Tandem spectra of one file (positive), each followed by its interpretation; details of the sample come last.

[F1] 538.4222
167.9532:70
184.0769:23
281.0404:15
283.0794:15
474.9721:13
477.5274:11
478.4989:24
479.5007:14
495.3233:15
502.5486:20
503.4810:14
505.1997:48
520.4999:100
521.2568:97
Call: Best ion formula, uncertain: C28H61NO6P+. Elutes at 1916 s.

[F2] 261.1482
93.8678:17
121.1015:20 [C9H13+]
135.0807:100 [C9H11O+]
135.1168:34 [C10H15+]
147.9736:12
149.0273:12
149.1330:29 [C11H17+]
196.0329:12
243.2113:48
251.7883:12
Call: Best ion formula, uncertain: C16H21O3+. Elutes at 1940 s.

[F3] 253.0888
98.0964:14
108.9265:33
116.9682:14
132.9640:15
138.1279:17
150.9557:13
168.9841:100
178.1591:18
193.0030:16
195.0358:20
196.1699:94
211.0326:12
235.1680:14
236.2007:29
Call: Formula: undetermined. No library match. Elutes at 1978 s.

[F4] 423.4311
95.0856:4
98.0964:9 [C6H12N+]
99.0916:100 [C5H11N2+]
109.1011:4 [C8H13+]
112.0759:5 [C6H10NO+]
123.1170:23 [C9H15+]
140.1437:83 [C9H18N+]
155.1547:13 [C9H19N2+]
169.1338:5 [C9H17N2O+]
183.1496:5 [C10H19N2O+]
284.2954:5 [C18H38NO+]
350.3423:9 [C23H44NO+ (C4H11N lost)]
405.3755:4
423.4317:82 [precursor]
Call: [M+H]+ of C27H54N2O; a weak lead is N-(2,2,6,6-tetramethylpiperidin-4-yl)octadecanamide, CCCCCCCCCCCCCCCCCC(=O)NC1CC(C)(C)NC(C)(C)C1 or something close to it. Elutes at 1933 s.
Chance of each structure for C27H54N2O [M+H]+: N-(2,2,6,6-tetramethylpiperidin-4-yl)octadecanamide, CCCCCCCCCCCCCCCCCC(=O)NC1CC(C)(C)NC(C)(C)C1: 0.65; none of these: 0.35

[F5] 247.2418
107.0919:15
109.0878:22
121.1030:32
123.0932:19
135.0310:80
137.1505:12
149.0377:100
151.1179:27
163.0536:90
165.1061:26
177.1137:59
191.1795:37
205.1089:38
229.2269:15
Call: Composition C18H31+; not identified further. A better scan would help confirm this. Some main peaks are unassigned, so the spectrum may be mixed. Elutes at 2011 s.

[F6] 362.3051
93.0696:59 [C7H9+]
95.0855:100 [C7H11+]
105.0698:58 [C8H9+]
109.1012:98 [C8H13+]
119.0853:61 [C9H11+]
121.1013:97 [C9H13+]
128.9539:43
133.1018:77 [C10H13+]
135.1173:57 [C10H15+]
149.1332:42 [C11H17+]
159.1189:36
161.1333:58 [C12H17+]
175.1482:38 [C13H19+]
345.3152:74
Call: Tentatively the lipid FA 23:5 (C23H36O2, [M+NH4]+). Elutes at 2025 s.

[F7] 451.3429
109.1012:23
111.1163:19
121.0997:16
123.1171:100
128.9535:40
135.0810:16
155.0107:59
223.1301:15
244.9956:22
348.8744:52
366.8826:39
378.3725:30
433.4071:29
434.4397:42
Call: Fragments with one fitting formula: 135.0810 C9H11O+, 123.1171 C9H15+, 111.1163 C8H15+, 109.1012 C8H13+. Formula: undetermined. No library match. Elutes at 1942 s.

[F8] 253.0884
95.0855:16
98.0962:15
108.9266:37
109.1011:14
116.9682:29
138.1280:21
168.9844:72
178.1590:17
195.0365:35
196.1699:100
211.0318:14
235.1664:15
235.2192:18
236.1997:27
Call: Fragments with one fitting formula: 109.1011 C8H13+, 95.0855 C7H11+. Formula: undetermined. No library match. Elutes at 1844 s.

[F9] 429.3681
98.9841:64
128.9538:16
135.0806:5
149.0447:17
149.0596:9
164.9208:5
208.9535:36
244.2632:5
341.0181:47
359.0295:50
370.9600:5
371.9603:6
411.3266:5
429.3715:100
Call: Reads as siloxane background ion. Elutes at 1999 s.

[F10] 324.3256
95.0854:4 [C7H11+]
97.1010:5 [C7H13+]
109.1013:3 [C8H13+]
111.1169:4 [C8H15+]
114.0915:4 [C6H12NO+]
128.1071:4 [C7H14NO+]
142.1230:4 [C8H16NO+]
149.1327:4 [C11H17+]
156.1388:3 [C9H18NO+]
170.1543:3 [C10H20NO+]
184.1700:3 [C11H22NO+]
289.2894:11 [C21H37+ (H2O + NH3 lost)]
307.2998:10 [C21H39O+ (NH3 lost)]
324.3264:100 [precursor]
Call: Likely formula C21H41NO ([M+H]+, ion C21H42NO+). Likely class: Fatty Acyls. Elutes at 1935 s.

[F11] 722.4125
191.1436:2
213.1255:16 [C13H18NaO+]
532.2792:45
722.4146:100 [precursor]
Call: [M+Na]+ of C42H57N3O6; best candidate, uncertain: Antioxidant TH-1790, Cc1cc(C(C)(C)C)c(O)c(C)c1Cn1c(=O)n(Cc2c(C)cc(C(C)(C)C)c(O)c2C)c(=O)n(Cc2c(C)cc(C(C)(C)C)c(O)c2C)c1=O. Elutes at 1807 s.
Chance of each structure for C42H57N3O6 [M+Na]+: Antioxidant TH-1790, Cc1cc(C(C)(C)C)c(O)c(C)c1Cn1c(=O)n(Cc2c(C)cc(C(C)(C)C)c(O)c2C)c(=O)n(Cc2c(C)cc(C(C)(C)C)c(O)c2C)c1=O: 0.57; CCc1cc(Cn2c(=O)n(Cc3cc(CC)c(O)c(C(C)(C)C)c3)c(=O)n(Cc3cc(CC)c(O)c(C(C)(C)C)c3)c2=O)cc(C(C)(C)C)c1O: 0.04; CC(C)c1cc(Cn2c(=O)n(Cc3cc(C(C)C)c(O)c(C(C)C)c3)c(=O)n(Cc3cc(C(C)C)c(O)c(C(C)C)c3)c2=O)cc(C(C)C)c1O: 0.04; none of these: 0.35

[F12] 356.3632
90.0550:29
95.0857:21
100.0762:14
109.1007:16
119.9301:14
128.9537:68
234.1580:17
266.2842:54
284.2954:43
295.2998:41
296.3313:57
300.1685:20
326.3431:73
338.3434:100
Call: Fragments with one fitting formula: 109.1007 C8H13+, 100.0762 C5H10NO+, 95.0857 C7H11+, 90.0550 C3H8NO2+. Formula: undetermined. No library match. Elutes at 1899 s.

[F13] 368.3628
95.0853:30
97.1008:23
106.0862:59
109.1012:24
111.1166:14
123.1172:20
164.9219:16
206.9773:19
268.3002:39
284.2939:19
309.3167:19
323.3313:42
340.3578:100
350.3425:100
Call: Fragments with one fitting formula: 123.1172 C9H15+, 111.1166 C8H15+, 109.1012 C8H13+, 106.0862 C4H12NO2+, 97.1008 C7H13+, 95.0853 C7H11+. Formula: undetermined. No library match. Elutes at 1855 s.

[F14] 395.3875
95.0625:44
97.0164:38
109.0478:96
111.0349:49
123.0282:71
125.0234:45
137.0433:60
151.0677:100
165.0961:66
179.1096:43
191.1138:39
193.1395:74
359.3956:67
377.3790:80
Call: Best ion formula, uncertain: C26H51O2+. Some main peaks are unassigned, so the spectrum may be mixed. Elutes at 1767 s.

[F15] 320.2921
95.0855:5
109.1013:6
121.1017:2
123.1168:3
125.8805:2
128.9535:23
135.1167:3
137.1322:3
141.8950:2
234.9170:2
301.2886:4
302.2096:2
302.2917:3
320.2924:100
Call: Best ion formula, uncertain: C19H39NNaO+. This ion alone may not settle the call. Elutes at 1984 s.

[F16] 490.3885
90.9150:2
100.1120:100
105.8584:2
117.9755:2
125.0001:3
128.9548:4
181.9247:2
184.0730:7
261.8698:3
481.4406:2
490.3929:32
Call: Best ion formula, uncertain: C30H52NO4+. A better scan would help confirm this. Elutes at 1939 s.

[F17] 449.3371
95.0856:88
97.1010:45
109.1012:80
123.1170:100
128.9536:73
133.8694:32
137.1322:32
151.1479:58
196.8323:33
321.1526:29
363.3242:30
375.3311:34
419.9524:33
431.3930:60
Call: Best ion formula, uncertain: C26H45N2O4+. Elutes at 2001 s.

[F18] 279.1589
95.0850:14 [C7H11+]
109.1010:10 [C8H13+]
121.1016:9 [C9H13+]
123.1171:14 [C9H15+]
149.0235:100 [C8H5O3+]
149.1332:6 [C11H17+]
165.1659:5
189.0249:5
203.1434:4 [C14H19O+ (C2H4O3 lost)]
243.2115:8
244.2136:9
261.1807:5
261.2223:23
262.2256:31
Call: Likely formula C16H22O4 ([M+H]+, ion C16H23O4+). Likely class: Benzene and substituted derivatives. A better scan would help confirm this. Elutes at 1930 s.
Chance of each structure for C16H22O4 [M+H]+: Dibutyl phthalate, CCCCOC(=O)c1ccccc1C(=O)OCCCC: 0.27; Octyl hydrogen phthalate, CCCCCCCCOC(=O)c1ccccc1C(=O)O: 0.03; Diisobutyl phthalate, CC(C)COC(=O)c1ccccc1C(=O)OCC(C)C: 0.03; none of these: 0.67

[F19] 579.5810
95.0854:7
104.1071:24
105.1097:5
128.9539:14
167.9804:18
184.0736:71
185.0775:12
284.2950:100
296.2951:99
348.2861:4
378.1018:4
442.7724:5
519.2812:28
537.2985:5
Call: Fragments with one fitting formula: 104.1071 C5H14NO+, 95.0854 C7H11+. Formula: undetermined. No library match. Elutes at 1777 s.

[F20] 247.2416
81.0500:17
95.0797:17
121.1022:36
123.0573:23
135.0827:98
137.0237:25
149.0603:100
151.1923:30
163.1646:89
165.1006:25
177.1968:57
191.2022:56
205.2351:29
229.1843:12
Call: Composition C18H31+; not identified further. A better scan would help confirm this. Some main peaks are unassigned, so the spectrum may be mixed. Elutes at 1762 s.

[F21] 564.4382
104.1069:100 [C5H14NO+]
124.9999:9 [C2H6O4P+]
167.9801:2
184.0735:38 [C5H15NO4P+]
564.4390:12 [precursor]
Call: Likely formula C30H62NO6P ([M+H]+, ion C30H63NO6P+). Likely class: Glycerophospholipids. Elutes at 1952 s.

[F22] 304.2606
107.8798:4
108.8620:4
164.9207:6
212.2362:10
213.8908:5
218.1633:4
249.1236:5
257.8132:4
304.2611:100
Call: Best ion formula, uncertain: C18H35NNaO+. This ion alone may not settle the call. Elutes at 1908 s.

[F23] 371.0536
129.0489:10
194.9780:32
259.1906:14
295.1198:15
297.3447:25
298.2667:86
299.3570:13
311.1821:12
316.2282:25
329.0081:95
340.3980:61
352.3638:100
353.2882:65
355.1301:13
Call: Reads as metal adduct ion. A better scan would help confirm this. Elutes at 1886 s.

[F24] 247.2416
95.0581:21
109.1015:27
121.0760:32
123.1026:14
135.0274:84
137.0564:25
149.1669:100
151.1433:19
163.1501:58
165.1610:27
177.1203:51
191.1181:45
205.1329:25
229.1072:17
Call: Composition C18H31+; not identified further. A better scan would help confirm this. Some main peaks are unassigned, so the spectrum may be mixed. Elutes at 1928 s.

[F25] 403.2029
146.1178:8
197.0365:8 [C9H10O3P+]
283.2634:6
291.0783:39 [C15H16O4P+]
347.1411:100 [C19H24O4P+ (C4H8 lost)]
384.3346:4
403.2035:82 [precursor]
Call: Best ion formula, uncertain: C23H32O4P+. Elutes at 1892 s.
Chance of each structure for C23H31O4P [M+H]+: Cc1cc2c(c(C(C)(C)C)c1)OP(=O)(O)Oc1c(cc(C)cc1C(C)(C)C)C2: 0.26; none of these: 0.74

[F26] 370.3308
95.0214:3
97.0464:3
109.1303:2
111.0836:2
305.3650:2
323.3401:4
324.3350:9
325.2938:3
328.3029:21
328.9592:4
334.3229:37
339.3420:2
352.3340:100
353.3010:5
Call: Composition C22H44NO3+; not identified further. A better scan would help confirm this. Some main peaks are unassigned, so the spectrum may be mixed. Elutes at 1984 s.

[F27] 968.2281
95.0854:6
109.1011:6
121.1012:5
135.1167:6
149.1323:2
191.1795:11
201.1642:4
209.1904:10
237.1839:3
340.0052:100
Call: Fragments with one fitting formula: 135.1167 C10H15+, 121.1012 C9H13+, 109.1011 C8H13+, 95.0854 C7H11+. Formula: undetermined. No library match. Elutes at 1898 s.

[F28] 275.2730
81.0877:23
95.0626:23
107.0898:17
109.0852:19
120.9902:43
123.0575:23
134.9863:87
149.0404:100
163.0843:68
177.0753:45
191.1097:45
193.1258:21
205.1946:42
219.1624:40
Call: Composition C20H35+; not identified further. A better scan would help confirm this. Some main peaks are unassigned, so the spectrum may be mixed. Elutes at 1804 s.

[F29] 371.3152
101.0595:54 [C5H9O2+]
109.1016:10 [C8H13+]
111.0442:96 [C6H7O2+]
112.0475:36
116.9680:30
128.9539:19
129.0547:93 [C6H9O3+]
130.0583:42
147.0653:19 [C6H11O4+]
195.0365:80
196.0400:100
283.2632:45 [C18H35O2+ (C4H8O2 lost)]
311.2935:18 [C20H39O2+ (C2H4O2 lost)]
330.3304:13
Call: Best ion formula, uncertain: C22H43O4+. Elutes at 1997 s.

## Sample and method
Organism or sample type: Homo sapiens
Acquired on: LTQ Orbitrap Velos
This injection: treatment: icMERS-CoV infection; material: Calu-3 2B4 cells; method: lipidomics, positive mode; time: 7 hours
Project: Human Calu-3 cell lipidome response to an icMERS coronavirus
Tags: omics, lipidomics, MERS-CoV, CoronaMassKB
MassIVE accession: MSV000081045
